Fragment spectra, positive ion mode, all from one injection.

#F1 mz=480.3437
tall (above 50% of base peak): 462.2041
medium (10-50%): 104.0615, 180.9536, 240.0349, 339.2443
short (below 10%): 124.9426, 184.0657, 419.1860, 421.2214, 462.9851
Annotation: Tentative composition C24H51NO6P+. This scan alone may not settle the call. Much of the strong signal is not assigned to this ion. Retention time: 8.0 min.

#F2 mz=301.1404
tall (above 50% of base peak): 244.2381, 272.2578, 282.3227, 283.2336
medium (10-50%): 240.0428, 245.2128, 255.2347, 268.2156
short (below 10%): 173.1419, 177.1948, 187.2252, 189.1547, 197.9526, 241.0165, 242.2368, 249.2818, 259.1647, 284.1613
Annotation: Tentative composition C16H22NaO4+. Another ion of the same compound would help confirm this. Much of the strong signal is not assigned to this ion. Retention time: 7.9 min.

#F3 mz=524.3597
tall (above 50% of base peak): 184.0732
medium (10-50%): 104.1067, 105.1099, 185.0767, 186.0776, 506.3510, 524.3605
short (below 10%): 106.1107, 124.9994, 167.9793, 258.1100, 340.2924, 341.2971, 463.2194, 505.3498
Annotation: Tentative composition C26H53NO7P+. Class: Glycerophospholipids. The selected precursor is its M+2 isotope peak. Confidence 0.89. Retention time: 7.8 min.

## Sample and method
Source: Homo sapiens
Preparation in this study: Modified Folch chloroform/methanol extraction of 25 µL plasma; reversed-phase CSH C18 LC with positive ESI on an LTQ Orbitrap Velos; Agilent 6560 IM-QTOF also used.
Study design: Plasma lipidomics of two patient cohorts sampled before and one hour after an intervention: exercise treadmill testing or a planned myocardial infarction. Each patient serves as their own control.
Method: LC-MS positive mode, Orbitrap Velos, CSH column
Material: plasma
Extract: modified Folch chloroform/methanol
Dataset: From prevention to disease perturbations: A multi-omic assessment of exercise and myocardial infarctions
